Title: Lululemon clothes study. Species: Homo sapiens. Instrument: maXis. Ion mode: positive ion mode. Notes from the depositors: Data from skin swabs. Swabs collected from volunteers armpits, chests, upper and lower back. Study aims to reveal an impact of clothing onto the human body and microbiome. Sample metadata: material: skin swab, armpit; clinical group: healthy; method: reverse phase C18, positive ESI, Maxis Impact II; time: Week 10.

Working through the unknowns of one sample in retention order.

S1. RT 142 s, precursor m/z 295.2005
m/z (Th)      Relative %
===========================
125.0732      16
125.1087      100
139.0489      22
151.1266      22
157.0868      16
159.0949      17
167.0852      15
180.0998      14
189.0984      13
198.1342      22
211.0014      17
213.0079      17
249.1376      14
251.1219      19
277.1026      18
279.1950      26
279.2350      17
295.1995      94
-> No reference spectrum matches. Candidate ion formulas, none certain: C16H27N2O3+, score 0.11. By mass alone: 125.1087 C7H13N2+.

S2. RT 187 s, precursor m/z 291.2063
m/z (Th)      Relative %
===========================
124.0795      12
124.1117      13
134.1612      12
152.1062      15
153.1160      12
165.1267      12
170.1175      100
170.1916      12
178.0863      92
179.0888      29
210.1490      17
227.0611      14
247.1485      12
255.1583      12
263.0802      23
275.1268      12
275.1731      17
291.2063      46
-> Best ion formula, uncertain: C17H27N2O2+. Estimated probability 0.58.
Ranked candidates for C17H26N2O2 [M+H]+: CN(CCC1CNCCC1CC(=O)O)Cc1ccccc1 0.10; none of these 0.90
Annotated peaks: 124.1117 = C8H14N+; 152.1062 = C9H14NO+; 165.1267 = C11H17O+; 170.1175 = C9H16NO2+; 170.1916 = C11H24N+; 178.0863 = C10H12NO2+; 210.1490 = C12H20NO2+ (C5H7N lost); 275.1731 = C16H23N2O2+ (CH4 lost); 291.2063 = C17H27N2O2+ precursor

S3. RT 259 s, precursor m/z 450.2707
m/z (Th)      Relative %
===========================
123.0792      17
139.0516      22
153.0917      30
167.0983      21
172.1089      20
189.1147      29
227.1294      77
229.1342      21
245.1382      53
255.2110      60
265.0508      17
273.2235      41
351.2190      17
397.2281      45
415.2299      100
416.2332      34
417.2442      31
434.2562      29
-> Best ion formula, uncertain: C21H40NO9+. This scan alone may not settle the call. Estimated probability 0.72.
Annotated peaks: 123.0792 = C8H11O+; 153.0917 = C9H13O2+; 227.1294 = C12H19O4+; 245.1382 = C12H21O5+; 255.2110 = C19H27+; 273.2235 = C19H29O+; 351.2190 = C20H31O5+ (CH9NO4 lost); 415.2299 = C21H35O8+ (H2O + NH3 lost)

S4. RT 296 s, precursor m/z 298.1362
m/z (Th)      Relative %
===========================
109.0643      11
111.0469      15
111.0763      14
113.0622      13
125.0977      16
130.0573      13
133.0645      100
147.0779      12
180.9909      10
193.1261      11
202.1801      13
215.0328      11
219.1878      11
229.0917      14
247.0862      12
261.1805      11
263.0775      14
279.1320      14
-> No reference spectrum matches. No formula scored well. By mass alone: 125.0977 C8H13O+.

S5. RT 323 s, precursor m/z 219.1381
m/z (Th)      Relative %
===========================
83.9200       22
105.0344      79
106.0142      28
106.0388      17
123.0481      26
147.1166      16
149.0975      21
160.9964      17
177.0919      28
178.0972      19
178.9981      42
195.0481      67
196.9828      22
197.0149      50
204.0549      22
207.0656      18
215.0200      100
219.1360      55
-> Best ion formula, uncertain: C14H19O2+. Another ion of the same compound would help confirm this. Much of the strong signal is not assigned to this ion.

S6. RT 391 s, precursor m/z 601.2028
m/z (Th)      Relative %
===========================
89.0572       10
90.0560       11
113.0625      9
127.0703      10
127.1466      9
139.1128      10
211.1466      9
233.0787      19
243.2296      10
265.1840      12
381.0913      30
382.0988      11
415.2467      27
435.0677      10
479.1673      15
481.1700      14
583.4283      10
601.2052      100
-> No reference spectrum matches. No formula scored well. By mass alone: 127.1466 C9H19+, 90.0560 C3H8NO2+.

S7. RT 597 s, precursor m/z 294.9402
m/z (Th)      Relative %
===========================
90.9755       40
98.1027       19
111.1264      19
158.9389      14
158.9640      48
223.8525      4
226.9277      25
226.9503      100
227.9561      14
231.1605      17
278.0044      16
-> Likely inorganic or metal-containing ion. Estimated probability 0.80.
